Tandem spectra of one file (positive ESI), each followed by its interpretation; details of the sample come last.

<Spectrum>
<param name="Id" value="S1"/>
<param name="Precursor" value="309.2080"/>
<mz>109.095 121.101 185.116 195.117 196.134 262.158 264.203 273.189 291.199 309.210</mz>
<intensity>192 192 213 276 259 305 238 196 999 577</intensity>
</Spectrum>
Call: Composition C18H29O4+; not identified further. Retention 3.7 min.

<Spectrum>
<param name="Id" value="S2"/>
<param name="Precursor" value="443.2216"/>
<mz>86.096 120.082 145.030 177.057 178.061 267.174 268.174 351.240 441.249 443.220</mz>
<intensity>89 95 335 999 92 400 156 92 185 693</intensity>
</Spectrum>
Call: Low-mass fragments fit 120.082 C8H10N+, 86.096 C5H12N+. No confident formula. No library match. Retention 3.7 min.

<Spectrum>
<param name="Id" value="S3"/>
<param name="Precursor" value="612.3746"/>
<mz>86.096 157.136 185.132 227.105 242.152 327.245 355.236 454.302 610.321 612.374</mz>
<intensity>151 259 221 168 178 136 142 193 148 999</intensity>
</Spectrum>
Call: Low-mass fragments fit 86.096 C5H12N+. No confident formula. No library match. Retention 3.7 min.

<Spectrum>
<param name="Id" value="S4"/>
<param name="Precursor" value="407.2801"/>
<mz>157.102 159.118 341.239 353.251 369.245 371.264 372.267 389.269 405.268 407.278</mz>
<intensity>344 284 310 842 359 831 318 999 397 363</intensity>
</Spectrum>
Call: Neutral losses: H2O to 389.269, 3 H2O to 353.251. Low-mass fragments fit 159.118 C12H15+, 157.102 C12H13+. No confident formula. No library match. Retention 3.8 min.

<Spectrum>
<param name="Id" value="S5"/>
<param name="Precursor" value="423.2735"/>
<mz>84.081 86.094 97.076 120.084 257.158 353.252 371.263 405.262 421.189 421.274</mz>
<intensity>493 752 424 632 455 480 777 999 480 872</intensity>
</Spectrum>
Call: Neutral losses: H2O to 405.262. Low-mass fragments fit 84.081 C5H10N+. No confident formula. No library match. Retention 3.8 min.

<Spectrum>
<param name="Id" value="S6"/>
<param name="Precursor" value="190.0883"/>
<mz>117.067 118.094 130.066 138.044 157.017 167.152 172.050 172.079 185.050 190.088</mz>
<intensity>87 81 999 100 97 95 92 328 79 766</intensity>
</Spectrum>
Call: Ion C11H12NO2+, likely [M+H]+ of C11H11NO2; structure open. Class: Indoles and derivatives. Retention 3.8 min.
Chance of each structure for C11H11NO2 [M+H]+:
Indole-3-propionic acid, O=C(O)CCc1c[nH]c2ccccc12 0.39
something else 0.61
Annotated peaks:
130.066 C9H8N+
190.088 C11H12NO2+ precursor

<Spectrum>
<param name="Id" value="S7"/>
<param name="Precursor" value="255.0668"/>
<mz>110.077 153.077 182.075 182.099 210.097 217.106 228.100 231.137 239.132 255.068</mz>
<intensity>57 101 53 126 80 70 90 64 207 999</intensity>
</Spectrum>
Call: Tentative composition C15H11O4+. A better scan would help confirm this. Retention 3.8 min.

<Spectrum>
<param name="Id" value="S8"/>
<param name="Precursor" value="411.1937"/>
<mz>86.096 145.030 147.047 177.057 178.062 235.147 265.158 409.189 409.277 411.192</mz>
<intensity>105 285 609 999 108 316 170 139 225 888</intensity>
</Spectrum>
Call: Ion C23H27N2O5+, likely [M+H]+ of C23H26N2O5; structure open. Retention 3.9 min.
Chance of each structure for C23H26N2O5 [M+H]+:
COc1cc(C=CC(=O)NCCCCNC(=O)C=Cc2ccc(O)cc2)ccc1O 0.38
Coumaroyl feruloylputrescine, COc1cc(C=CC(=O)N(CCCCN)C(=O)C=Cc2ccc(O)cc2)ccc1O 0.04
something else 0.58
Annotated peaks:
86.096 C5H12N+
145.030 C9H5O2+
235.147 C13H19N2O2+
265.158 C14H21N2O3+
411.192 C23H27N2O5+ precursor

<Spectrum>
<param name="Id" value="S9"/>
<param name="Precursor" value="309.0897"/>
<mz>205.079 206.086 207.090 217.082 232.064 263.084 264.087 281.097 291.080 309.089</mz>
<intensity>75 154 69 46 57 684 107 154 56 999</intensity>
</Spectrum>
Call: Likely Flazin, O=C(O)c1cc2c([nH]c3ccccc32)c(-c2ccc(CO)o2)n1 (C17H12N2O4, [M+H]+). Retention 3.9 min.
Chance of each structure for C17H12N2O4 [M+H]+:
Flazin, O=C(O)c1cc2c([nH]c3ccccc32)c(-c2ccc(CO)o2)n1 0.80
something else 0.20
Annotated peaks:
263.084 C16H11N2O2+
291.080 C17H11N2O3+
309.089 C17H13N2O4+ precursor

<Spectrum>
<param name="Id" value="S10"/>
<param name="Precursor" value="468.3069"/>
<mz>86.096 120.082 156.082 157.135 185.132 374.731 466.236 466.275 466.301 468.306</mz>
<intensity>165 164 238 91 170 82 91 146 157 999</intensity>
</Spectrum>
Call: Tentative composition C24H42N3O6+. A better scan would help confirm this. Retention 3.9 min.

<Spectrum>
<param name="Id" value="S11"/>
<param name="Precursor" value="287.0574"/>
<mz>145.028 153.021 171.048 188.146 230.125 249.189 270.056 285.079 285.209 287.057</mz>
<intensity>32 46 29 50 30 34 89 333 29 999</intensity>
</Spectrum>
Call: Tentative composition C15H11O6+. A better scan would help confirm this. Retention 4.0 min.

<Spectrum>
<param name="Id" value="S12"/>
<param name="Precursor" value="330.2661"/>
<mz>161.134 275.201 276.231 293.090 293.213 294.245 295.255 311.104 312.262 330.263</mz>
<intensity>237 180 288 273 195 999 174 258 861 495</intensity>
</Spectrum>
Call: Tentative composition C18H36NO4+. Some main peaks are unassigned, so the spectrum may be mixed. Retention 4.0 min.

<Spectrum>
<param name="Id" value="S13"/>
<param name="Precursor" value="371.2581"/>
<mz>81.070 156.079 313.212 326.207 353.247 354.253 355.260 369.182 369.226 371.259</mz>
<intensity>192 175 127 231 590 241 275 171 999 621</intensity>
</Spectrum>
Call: Tentative composition C24H35O3+. A better scan would help confirm this. Retention 4.0 min.

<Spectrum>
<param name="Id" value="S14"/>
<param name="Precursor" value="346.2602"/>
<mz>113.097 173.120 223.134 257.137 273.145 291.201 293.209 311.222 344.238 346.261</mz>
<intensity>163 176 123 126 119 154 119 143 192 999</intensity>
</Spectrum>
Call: Tentative composition C18H36NO5+. A better scan would help confirm this. Retention 4.0 min.

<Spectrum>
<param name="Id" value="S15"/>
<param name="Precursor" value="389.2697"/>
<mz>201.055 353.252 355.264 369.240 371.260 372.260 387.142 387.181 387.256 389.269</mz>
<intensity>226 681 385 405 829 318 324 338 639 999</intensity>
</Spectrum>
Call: Composition C24H37O4+; not identified further. Retention 4.0 min.

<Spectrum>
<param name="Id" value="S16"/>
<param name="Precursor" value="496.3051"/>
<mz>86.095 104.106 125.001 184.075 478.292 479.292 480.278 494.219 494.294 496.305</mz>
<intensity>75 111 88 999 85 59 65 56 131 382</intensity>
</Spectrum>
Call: Ion C23H47NO8P+, likely [M+H]+ of C23H46NO8P; structure open. Class: Glycerophospholipids. Retention 4.0 min.
Annotated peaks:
104.106 C5H14NO+
125.001 C2H6O4P+
478.292 C23H45NO7P+
480.278 C22H43NO8P+
496.305 C23H47NO8P+ precursor

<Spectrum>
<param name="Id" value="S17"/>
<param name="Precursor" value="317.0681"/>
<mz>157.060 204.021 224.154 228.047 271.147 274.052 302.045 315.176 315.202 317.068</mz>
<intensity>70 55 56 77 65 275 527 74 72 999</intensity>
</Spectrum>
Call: Tentative composition C16H13O7+. Retention 4.1 min.

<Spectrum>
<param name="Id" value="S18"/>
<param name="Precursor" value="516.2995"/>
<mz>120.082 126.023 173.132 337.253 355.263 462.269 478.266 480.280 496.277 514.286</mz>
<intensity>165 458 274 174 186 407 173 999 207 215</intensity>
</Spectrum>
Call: Tentatively taurohyocholic acid, CC(CCC(=O)NCCS(=O)(=O)O)C1CCC2C3C(O)C(O)C4CC(O)CCC4(C)C3CCC12C or a related isomer (C26H45NO7S, [M+H]+). Class: Steroids and steroid derivatives. Retention 4.1 min.
Chance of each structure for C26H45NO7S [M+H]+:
CC(CCC(=O)O)C1CCC2C3C(O)CC4CC(NCCS(=O)(=O)O)CCC4(C)C3CC(O)C12C 0.30
taurohyocholic acid, CC(CCC(=O)NCCS(=O)(=O)O)C1CCC2C3C(O)C(O)C4CC(O)CCC4(C)C3CCC12C 0.17
CC(CCC(=O)NCCS(=O)(=O)O)C1CCC2C3(O)CCC4CC(O)CCC4(C)C3CC(O)C12C 0.07
something else 0.46
Annotated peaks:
120.082 C8H10N+
126.023 C2H8NO3S+
173.132 C13H17+
337.253 C24H33O+
355.263 C24H35O2+
462.269 C26H40NO4S+
480.280 C26H42NO5S+

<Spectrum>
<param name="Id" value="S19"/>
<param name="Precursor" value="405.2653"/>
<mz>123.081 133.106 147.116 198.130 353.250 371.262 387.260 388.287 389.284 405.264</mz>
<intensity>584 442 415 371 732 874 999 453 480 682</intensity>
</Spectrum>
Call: Ion C24H37O5+, likely [M+H]+ of C24H36O5; structure open. Some main peaks are unassigned, so the spectrum may be mixed. Retention 4.1 min.

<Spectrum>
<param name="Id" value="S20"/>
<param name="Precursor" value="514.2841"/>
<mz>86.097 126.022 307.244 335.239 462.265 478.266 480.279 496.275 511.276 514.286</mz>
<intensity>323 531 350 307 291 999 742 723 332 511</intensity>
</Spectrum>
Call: Ion C26H44NO7S+, likely [M+H]+ of C26H43NO7S; structure open. Class: Steroids and steroid derivatives. Retention 4.1 min.
Annotated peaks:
86.097 C5H12N+
126.022 C2H8NO3S+
307.244 C23H31+
335.239 C24H31O+
478.266 C26H40NO5S+
496.275 C26H42NO6S+
514.286 C26H44NO7S+ precursor

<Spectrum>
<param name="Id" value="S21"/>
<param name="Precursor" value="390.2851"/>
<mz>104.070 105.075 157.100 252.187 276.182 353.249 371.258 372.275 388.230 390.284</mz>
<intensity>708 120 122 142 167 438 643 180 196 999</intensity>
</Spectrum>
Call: Neutral losses: H2O to 372.275. Low-mass fragments fit 104.070 C4H10NO2+. No confident formula. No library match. Retention 4.1 min.

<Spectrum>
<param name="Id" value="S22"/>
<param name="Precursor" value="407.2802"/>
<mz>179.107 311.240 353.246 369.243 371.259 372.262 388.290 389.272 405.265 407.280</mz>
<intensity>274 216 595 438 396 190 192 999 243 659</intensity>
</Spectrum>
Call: Composition C24H39O5+; not identified further. A better scan would help confirm this. Retention 4.1 min.

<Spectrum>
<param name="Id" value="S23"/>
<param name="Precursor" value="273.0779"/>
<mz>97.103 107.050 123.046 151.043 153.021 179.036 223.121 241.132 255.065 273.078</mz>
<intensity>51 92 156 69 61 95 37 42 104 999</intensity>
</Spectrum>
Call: Composition C15H13O5+; not identified further. Retention 4.1 min.

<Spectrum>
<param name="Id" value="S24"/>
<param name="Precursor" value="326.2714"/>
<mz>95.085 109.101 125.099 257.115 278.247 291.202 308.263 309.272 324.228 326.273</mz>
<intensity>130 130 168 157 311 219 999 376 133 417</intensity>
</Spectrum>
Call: Tentative composition C19H36NO3+. Retention 4.2 min.

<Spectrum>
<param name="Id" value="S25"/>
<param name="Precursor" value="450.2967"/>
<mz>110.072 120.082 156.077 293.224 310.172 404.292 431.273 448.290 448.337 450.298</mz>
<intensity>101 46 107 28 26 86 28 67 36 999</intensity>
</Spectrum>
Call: Tentative composition C24H40N3O5+. Retention 4.2 min.
Annotated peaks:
110.072 C5H8N3+
120.082 C8H10N+
156.077 C6H10N3O2+
293.224 C17H29N2O2+
404.292 C23H38N3O3+
450.298 C24H40N3O5+ precursor

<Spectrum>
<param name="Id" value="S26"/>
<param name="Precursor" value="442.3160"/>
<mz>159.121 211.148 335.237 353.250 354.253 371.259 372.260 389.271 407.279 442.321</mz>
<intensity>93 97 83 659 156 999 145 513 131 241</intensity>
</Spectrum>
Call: [M+NH4]+ of C24H40O6; best candidate, uncertain: CC(CCC(=O)O)C1CCC2C3C(O)C(O)C4CC(O)CCC4(C)C3CC(O)C12C. Class: Steroids and steroid derivatives. Retention 4.2 min.
Chance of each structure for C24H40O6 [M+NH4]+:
CC(CCC(=O)O)C1CCC2C3C(O)C(O)C4CC(O)CCC4(C)C3CC(O)C12C 0.64
CC(CCC(=O)O)C1CCC2C3C(O)CC4(O)CC(O)CCC4(C)C3CC(O)C12C 0.04
2b-Hydroxycholate, CC(CCC(=O)O)C1CCC2C3C(O)CC4CC(O)C(O)CC4(C)C3CC(O)C12C 0.03
something else 0.29
Annotated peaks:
211.148 C16H19+
353.250 C24H33O2+
371.259 C24H35O3+
389.271 C24H37O4+
407.279 C24H39O5+
442.321 C24H44NO6+ precursor

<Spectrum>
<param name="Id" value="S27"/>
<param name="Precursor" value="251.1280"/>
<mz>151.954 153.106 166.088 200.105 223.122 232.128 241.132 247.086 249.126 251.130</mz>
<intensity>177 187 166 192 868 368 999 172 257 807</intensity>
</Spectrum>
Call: No confident formula. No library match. Retention 4.3 min.

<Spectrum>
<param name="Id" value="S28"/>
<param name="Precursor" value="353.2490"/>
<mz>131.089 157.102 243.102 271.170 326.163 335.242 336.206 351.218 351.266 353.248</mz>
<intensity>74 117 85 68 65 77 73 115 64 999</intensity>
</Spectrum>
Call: Tentative composition C24H33O2+. Retention 4.3 min.

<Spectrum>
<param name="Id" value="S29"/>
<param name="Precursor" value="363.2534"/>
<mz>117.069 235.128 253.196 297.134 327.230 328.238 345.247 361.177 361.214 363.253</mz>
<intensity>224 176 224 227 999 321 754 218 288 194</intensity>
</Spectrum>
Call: Ion C22H35O4+, likely [M+H]+ of C22H34O4; structure open. Retention 4.3 min.

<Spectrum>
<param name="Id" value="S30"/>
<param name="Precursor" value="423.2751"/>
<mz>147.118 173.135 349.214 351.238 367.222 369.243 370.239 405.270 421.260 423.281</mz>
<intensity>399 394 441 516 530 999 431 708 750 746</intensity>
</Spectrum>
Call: Neutral losses: 3 H2O to 369.243. Low-mass fragments fit 147.118 C11H15+. No confident formula. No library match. Retention 4.4 min.

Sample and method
Sample origin: Mus musculus
MS platform: maXis
Study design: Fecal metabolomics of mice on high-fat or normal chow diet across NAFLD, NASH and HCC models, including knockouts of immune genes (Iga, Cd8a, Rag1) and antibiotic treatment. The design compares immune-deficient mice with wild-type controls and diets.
Antibiotics: none
Health: NASH, adenomas, CD8KO
Extract: ethanol-water (9:1)
Strain: C57Bl/6
Time: 11 months
Material: feces
Treatment: normal chow diet
Method: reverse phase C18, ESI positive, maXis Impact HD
Genotype: Cd8a knockout
Data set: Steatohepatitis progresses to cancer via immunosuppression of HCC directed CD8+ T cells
